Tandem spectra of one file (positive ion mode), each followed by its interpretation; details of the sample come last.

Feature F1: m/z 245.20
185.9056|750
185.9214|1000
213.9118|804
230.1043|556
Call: Likely inorganic or metal-containing ion. A better scan would help confirm this. Elutes at 447 s.

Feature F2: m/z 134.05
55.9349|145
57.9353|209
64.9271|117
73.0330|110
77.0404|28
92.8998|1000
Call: Likely inorganic or metal-containing ion. Elutes at 447 s.

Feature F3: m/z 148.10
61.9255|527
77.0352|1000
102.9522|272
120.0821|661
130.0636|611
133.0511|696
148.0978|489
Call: Likely inorganic or metal-containing ion. A better scan would help confirm this. Elutes at 447 s.

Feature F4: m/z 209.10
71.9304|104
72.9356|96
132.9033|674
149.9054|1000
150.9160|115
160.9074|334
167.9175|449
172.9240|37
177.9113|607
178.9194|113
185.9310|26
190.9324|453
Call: Likely inorganic or metal-containing ion. Elutes at 446 s.

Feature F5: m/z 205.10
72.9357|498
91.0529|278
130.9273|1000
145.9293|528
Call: Likely inorganic or metal-containing ion. A better scan would help confirm this. Elutes at 446 s.

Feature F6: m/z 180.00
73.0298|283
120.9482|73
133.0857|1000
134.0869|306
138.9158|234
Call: Likely inorganic or metal-containing ion. A better scan would help confirm this. Elutes at 446 s.

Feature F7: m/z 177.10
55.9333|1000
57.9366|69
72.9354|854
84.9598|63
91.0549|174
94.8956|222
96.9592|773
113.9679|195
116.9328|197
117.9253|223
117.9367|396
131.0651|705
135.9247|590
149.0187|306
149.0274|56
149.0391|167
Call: Likely inorganic or metal-containing ion. Elutes at 446 s.

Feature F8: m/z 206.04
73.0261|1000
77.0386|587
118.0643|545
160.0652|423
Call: Likely inorganic or metal-containing ion. A better scan would help confirm this. Elutes at 445 s.

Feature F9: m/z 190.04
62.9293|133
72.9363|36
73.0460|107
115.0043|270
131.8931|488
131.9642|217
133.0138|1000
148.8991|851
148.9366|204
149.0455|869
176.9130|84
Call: Likely inorganic or metal-containing ion. A better scan would help confirm this. Elutes at 445 s.

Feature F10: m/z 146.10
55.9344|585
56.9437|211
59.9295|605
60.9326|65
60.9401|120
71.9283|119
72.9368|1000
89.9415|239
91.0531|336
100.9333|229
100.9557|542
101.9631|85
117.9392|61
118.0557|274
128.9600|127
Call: Likely inorganic or metal-containing ion. Elutes at 448 s.

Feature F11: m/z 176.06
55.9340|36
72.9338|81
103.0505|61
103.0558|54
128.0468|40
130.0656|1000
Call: Likely inorganic or metal-containing ion. A better scan would help confirm this. Elutes at 447 s.

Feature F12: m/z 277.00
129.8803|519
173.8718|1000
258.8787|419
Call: Likely inorganic or metal-containing ion. A better scan would help confirm this. Elutes at 446 s.

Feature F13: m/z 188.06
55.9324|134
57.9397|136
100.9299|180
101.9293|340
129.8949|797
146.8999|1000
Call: Likely inorganic or metal-containing ion. Elutes at 447 s.

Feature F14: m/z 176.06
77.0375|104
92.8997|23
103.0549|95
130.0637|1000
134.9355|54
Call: Likely inorganic or metal-containing ion. A better scan would help confirm this. Elutes at 445 s.

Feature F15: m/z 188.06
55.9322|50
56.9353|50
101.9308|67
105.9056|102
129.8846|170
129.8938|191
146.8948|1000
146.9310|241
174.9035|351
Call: Likely inorganic or metal-containing ion. Elutes at 445 s.

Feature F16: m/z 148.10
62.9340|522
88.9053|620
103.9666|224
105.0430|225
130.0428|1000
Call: Likely inorganic or metal-containing ion. A better scan would help confirm this. Elutes at 445 s.

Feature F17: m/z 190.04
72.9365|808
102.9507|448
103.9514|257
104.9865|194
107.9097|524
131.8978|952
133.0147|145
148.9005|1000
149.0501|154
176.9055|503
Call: Likely inorganic or metal-containing ion. Elutes at 447 s.

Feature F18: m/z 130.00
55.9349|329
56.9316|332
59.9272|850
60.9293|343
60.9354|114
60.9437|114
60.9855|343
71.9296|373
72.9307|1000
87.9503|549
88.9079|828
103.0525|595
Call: Likely inorganic or metal-containing ion. A better scan would help confirm this. Elutes at 446 s.

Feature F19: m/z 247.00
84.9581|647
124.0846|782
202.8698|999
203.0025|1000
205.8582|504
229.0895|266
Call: Likely inorganic or metal-containing ion. A better scan would help confirm this. Elutes at 447 s.

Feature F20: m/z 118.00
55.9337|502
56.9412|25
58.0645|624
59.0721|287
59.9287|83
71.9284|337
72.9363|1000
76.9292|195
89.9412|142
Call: Likely inorganic or metal-containing ion. Elutes at 446 s.

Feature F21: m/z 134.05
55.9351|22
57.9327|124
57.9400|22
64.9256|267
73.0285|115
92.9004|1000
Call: Likely inorganic or metal-containing ion. Elutes at 445 s.

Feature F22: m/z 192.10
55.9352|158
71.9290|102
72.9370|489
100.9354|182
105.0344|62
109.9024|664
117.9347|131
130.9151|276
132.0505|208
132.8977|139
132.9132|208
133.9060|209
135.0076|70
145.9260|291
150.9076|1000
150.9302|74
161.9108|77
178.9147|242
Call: Likely inorganic or metal-containing ion. A better scan would help confirm this. Elutes at 445 s.

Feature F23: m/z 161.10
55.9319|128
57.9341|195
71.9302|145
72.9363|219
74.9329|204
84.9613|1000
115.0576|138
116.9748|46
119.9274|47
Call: Likely inorganic or metal-containing ion. Elutes at 446 s.

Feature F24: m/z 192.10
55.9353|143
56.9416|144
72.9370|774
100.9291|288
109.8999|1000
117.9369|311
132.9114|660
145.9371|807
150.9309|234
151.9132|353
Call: Likely inorganic or metal-containing ion. A better scan would help confirm this. Elutes at 448 s.

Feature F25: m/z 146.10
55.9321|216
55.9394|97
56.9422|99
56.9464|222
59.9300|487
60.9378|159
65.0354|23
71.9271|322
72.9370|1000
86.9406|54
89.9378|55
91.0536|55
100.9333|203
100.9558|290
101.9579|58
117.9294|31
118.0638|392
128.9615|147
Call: Likely inorganic or metal-containing ion. Elutes at 445 s.

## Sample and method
Acquired on: ABI Sciex 5600 TripleTOF
Run type: standard
This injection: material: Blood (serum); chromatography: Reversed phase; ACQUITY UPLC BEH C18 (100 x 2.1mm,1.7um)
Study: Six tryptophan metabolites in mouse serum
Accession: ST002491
